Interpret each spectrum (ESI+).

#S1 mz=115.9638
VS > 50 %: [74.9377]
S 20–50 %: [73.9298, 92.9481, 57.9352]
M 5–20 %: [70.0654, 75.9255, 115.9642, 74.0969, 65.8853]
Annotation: Reads as inorganic or metal-containing ion. Eluted at 9.8 min.

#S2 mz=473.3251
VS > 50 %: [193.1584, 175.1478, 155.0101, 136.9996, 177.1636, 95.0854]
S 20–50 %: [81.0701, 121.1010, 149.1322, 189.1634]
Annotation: C29H45O5+; most likely C29H44O5 as [M+H]+. No structure assigned. A better scan would help confirm this. Eluted at 6.1 min.
Fragment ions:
193.1584 = C13H21O+
189.1634 = C14H21+
177.1636 = C13H21+
175.1478 = C13H19+
149.1322 = C11H17+
121.1010 = C9H13+
95.0854 = C7H11+
81.0701 = C6H9+

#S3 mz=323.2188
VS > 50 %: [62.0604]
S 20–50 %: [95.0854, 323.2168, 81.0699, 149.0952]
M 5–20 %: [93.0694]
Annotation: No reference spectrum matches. Formula: undetermined. By mass alone: 95.0854 C7H11+, 93.0694 C7H9+, 81.0699 C6H9+, 62.0604 C2H8NO+. Eluted at 6.9 min.

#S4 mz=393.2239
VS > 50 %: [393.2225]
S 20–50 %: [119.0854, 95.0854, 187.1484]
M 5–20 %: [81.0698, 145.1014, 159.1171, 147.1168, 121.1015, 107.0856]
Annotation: Tentative composition C20H34NaO6+. Eluted at 6.3 min.
Fragment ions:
393.2225 = precursor
187.1484 = C14H19+
159.1171 = C12H15+
147.1168 = C11H15+
145.1014 = C11H13+
121.1015 = C9H13+
119.0854 = C9H11+
107.0856 = C8H11+
95.0854 = C7H11+
81.0698 = C6H9+

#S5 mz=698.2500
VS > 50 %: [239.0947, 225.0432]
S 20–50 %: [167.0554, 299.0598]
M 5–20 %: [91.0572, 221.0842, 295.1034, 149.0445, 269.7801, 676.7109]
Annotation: Reads as siloxane background ion. Eluted at 9.9 min.

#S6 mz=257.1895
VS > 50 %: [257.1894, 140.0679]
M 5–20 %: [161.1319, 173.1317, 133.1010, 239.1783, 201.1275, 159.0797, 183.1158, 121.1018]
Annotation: Ion formula C18H25O+; adduct and structure open. Eluted at 7.5 min.

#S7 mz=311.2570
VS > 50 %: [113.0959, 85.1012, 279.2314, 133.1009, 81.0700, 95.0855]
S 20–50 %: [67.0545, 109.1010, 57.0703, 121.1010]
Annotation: A weak lead: FA 18:2;O methyl ester, C19H34O3, [M+H]+. Eluted at 6.9 min.
Fragment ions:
279.2314 = C18H31O2+ (loss of CH4O)
133.1009 = C10H13+
121.1010 = C9H13+
113.0959 = C7H13O+
109.1010 = C8H13+
95.0855 = C7H11+
85.1012 = C6H13+
81.0700 = C6H9+
67.0545 = C5H7+
57.0703 = C4H9+

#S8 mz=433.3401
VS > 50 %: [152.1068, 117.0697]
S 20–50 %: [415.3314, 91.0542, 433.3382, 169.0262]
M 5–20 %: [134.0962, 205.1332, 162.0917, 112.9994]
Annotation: C26H45N2O3+; most likely C26H44N2O3 as [M+H]+. No structure assigned. Eluted at 7.2 min.
Fragment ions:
433.3382 = precursor
415.3314 = C26H43N2O2+ (loss of H2O)
205.1332 = C12H17N2O+
162.0917 = C10H12NO+
152.1068 = C9H14NO+
134.0962 = C9H12N+
117.0697 = C9H9+
91.0542 = C7H7+
Possible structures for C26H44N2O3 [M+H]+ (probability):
CCCCCCCCCCCCCC(=O)NC(C)C(=O)NC(CO)Cc1ccccc1 (in silico) (18%)
something else (82%)

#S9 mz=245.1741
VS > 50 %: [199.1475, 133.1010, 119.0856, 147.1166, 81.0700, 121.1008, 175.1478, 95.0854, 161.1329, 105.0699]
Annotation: C13H25O4+; most likely C13H24O4 as [M+H]+. No structure assigned. Eluted at 5.4 min.
Fragment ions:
161.1329 = C12H17+ (loss of CH8O4)
147.1166 = C11H15+ (loss of C2H10O4)
133.1010 = C10H13+
121.1008 = C9H13+
119.0856 = C9H11+
105.0699 = C8H9+
95.0854 = C7H11+
81.0700 = C6H9+

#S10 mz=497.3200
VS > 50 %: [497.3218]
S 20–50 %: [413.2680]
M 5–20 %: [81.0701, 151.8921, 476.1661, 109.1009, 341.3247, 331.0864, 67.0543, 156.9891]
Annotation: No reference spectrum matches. Formula: undetermined. By mass alone: 109.1009 C8H13+, 81.0701 C6H9+, 67.0543 C5H7+. Eluted at 5.7 min.

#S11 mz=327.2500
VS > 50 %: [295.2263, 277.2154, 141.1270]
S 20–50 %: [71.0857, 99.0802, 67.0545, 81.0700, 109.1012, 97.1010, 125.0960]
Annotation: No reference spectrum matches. Formula: undetermined. By mass alone: 125.0960 C8H13O+, 109.1012 C8H13+, 99.0802 C6H11O+, 97.1010 C7H13+, 81.0700 C6H9+, 71.0857 C5H11+, 67.0545 C5H7+. Eluted at 5.6 min.

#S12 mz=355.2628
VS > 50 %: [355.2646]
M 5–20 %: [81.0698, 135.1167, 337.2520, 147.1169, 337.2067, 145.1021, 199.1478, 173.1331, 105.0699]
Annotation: Tentative composition C24H35O2+. Possibly formed in the source. Eluted at 6.0 min.
Fragment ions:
355.2646 = precursor
337.2520 = C24H33O+ (loss of H2O)
199.1478 = C15H19+
173.1331 = C13H17+
147.1169 = C11H15+
135.1167 = C10H15+
105.0699 = C8H9+
81.0698 = C6H9+

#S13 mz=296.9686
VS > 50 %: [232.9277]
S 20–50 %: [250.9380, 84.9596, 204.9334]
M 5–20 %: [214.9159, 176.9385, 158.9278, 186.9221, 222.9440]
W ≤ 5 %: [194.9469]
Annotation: Reads as inorganic or metal-containing ion. Eluted at 12.0 min.

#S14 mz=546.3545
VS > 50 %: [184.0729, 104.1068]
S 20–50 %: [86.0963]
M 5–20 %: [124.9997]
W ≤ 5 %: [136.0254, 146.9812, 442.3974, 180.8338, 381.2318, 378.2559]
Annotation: A weak lead: LPC 20:3, C28H52NO7P, [M+H]+. Eluted at 6.3 min.
Fragment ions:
184.0729 = C5H15NO4P+
124.9997 = C2H6O4P+
104.1068 = C5H14NO+
86.0963 = C5H12N+

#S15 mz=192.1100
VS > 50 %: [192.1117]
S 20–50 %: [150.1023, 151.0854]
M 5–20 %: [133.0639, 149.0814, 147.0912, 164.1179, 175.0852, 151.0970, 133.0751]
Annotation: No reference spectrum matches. Formula: undetermined. By mass alone: 150.1023 C8H12N3+. Eluted at 11.8 min.

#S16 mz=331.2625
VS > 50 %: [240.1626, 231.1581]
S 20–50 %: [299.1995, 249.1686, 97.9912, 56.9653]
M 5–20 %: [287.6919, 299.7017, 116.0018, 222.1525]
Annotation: Ion formula C22H35O2+; adduct and structure open. A better scan would help confirm this. Much of the strong signal is not assigned to this ion. Eluted at 7.1 min.

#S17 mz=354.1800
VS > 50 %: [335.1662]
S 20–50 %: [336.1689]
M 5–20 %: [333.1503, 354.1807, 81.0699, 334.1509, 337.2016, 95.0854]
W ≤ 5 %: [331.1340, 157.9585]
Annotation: Ion formula C20H22FN4O+; adduct and structure open. The selected precursor is its M+1 isotope peak. Eluted at 6.6 min.

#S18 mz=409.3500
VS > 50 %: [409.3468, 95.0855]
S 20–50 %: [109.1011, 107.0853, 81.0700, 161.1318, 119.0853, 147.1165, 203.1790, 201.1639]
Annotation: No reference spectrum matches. Tentative formulas, best first: C26H49OS+ 0.17. By mass alone: 161.1318 C12H17+, 147.1165 C11H15+, 119.0853 C9H11+, 109.1011 C8H13+, 107.0853 C8H11+, 95.0855 C7H11+, 81.0700 C6H9+. Eluted at 6.4 min.

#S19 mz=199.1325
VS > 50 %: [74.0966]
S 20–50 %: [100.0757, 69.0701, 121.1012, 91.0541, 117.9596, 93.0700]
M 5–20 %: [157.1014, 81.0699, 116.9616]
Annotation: Ion formula C11H19O3+; adduct and structure open. Eluted at 5.7 min.

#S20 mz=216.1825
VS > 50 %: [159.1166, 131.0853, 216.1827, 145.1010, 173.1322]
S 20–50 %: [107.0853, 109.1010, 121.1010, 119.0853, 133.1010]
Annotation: Ion formula C16H23+; adduct and structure open. The selected precursor is its M+1 isotope peak. Eluted at 8.1 min.

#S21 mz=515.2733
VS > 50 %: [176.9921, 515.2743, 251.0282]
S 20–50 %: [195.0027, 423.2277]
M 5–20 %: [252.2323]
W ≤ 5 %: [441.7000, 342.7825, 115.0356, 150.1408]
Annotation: C24H45NaO8P+; most likely C24H45O8P as [M+Na]+. No structure assigned. Class: Glycerophospholipids. Eluted at 6.4 min.
Fragment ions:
515.2743 = precursor
251.0282 = C6H13NaO7P+
195.0027 = C3H9NaO6P+
176.9921 = C3H7NaO5P+

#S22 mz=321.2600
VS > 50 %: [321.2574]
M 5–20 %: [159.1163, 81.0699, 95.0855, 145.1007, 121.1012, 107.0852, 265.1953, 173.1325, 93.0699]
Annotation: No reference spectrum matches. Formula: undetermined. By mass alone: 121.1012 C9H13+, 107.0852 C8H11+, 95.0855 C7H11+, 93.0699 C7H9+, 81.0699 C6H9+. Eluted at 5.3 min.

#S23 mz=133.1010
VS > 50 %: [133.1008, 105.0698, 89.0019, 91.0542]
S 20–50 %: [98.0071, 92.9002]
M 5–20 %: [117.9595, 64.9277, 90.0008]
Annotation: Ion formula C10H13+; adduct and structure open. Eluted at 7.5 min.

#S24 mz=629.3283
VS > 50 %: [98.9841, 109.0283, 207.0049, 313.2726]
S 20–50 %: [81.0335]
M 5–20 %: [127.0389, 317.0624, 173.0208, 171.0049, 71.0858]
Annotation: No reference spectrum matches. Tentative formulas, best first: C28H54O13P+ 0.79; C33H50NaO10+ 0.19. Top candidate: [M+H]+ of C28H53O13P. If C28H54O13P+: assigned ions: 317.0624 C9H18O10P+, 313.2726 C19H37O3+, 207.0049 C6H8O6P+, 173.0208 C3H10O6P+, 171.0049 C3H8O6P+, 127.0389 C6H7O3+, 109.0283 C6H5O2+, 98.9841 H4O4P+, 81.0335 C5H5O+, 71.0858 C5H11+. Eluted at 6.1 min.

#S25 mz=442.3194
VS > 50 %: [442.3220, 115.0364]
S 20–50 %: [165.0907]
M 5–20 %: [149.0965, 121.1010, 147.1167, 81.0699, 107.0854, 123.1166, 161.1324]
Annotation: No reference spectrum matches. Formula: undetermined. By mass alone: 161.1324 C12H17+, 149.0965 C10H13O+, 147.1167 C11H15+, 123.1166 C9H15+, 121.1010 C9H13+, 107.0854 C8H11+, 81.0699 C6H9+. Eluted at 6.7 min.

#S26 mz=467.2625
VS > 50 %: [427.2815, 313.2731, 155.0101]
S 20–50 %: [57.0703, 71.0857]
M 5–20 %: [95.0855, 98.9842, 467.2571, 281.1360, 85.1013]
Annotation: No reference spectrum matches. Formula: undetermined. By mass alone: 95.0855 C7H11+, 85.1013 C6H13+, 71.0857 C5H11+, 57.0703 C4H9+. Eluted at 6.4 min.

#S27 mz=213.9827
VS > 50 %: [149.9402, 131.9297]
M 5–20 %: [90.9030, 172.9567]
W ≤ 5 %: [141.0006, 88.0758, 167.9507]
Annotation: Reads as inorganic or metal-containing ion. Eluted at 8.8 min.

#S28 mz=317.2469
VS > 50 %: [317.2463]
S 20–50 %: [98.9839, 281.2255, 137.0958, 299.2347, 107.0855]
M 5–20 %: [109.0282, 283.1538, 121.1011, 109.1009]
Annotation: C21H33O2+; most likely C21H32O2 as [M+H]+. No structure assigned. Class: Steroids and steroid derivatives. Eluted at 6.1 min.
Fragment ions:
317.2463 = precursor
281.2255 = C21H29+ (loss of 2 H2O)
137.0958 = C9H13O+
121.1011 = C9H13+
109.1009 = C8H13+
109.0282 = C6H5O2+
107.0855 = C8H11+
Possible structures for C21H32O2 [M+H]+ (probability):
5beta-pregnan-3,20-dione, CC(=O)C1CCC2C3CCC4CC(=O)CCC4(C)C3CCC12C (30%)
CC1=C2CC(O)CCC2(C)C2CCC3(C)C(=O)C(C)CC3C2C1 (11%)
CC1=C2CCC3C(CCC4(C)C3CCC4(C)O)C2(C)CCC1=O (5%)
Aglawone, CC=C1C(=O)CC2C3CCC4CC(O)CCC4(C)C3CCC12C (4%)
CC(=O)C1(C)CCC2C3CCC4CC(O)CCC45C(CC21C)C35 (4%)
something else (46%)

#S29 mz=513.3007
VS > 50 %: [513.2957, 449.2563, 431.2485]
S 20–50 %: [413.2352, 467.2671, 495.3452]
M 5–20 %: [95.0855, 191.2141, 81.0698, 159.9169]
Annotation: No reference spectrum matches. Formula: undetermined. By mass alone: 95.0855 C7H11+, 81.0698 C6H9+. Eluted at 5.4 min.

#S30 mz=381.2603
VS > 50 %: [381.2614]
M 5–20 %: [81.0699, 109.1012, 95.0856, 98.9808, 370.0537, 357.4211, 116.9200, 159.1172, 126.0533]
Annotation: Tentative composition C20H38NaO5+. Another ion of the same compound would help confirm this. Eluted at 6.2 min.

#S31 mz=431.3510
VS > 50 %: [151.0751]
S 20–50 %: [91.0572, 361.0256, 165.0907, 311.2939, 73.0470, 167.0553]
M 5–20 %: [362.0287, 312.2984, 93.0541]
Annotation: Tentative composition C28H47O3+. A better scan would help confirm this. Much of the strong signal is not assigned to this ion. Eluted at 7.5 min.

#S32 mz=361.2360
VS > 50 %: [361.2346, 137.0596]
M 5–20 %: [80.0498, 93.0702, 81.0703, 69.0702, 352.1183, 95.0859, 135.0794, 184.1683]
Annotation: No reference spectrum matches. Formula: undetermined. By mass alone: 95.0859 C7H11+, 93.0702 C7H9+, 81.0703 C6H9+, 80.0498 C5H6N+, 69.0702 C5H9+. Eluted at 6.0 min.

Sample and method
Organism: Mus musculus
MS platform: Q Exactive
Treatment: BBS (control)
Sleep: sleep deprivation
Time: post stress
Extract: methanol-water (1:1)
Material: stool
Method: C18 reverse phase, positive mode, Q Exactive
Latitude and longitude as deposited: 42.06 N, 87.67 W
Strain: C57BL/6N
Study: ONR Primary - Stool
MassIVE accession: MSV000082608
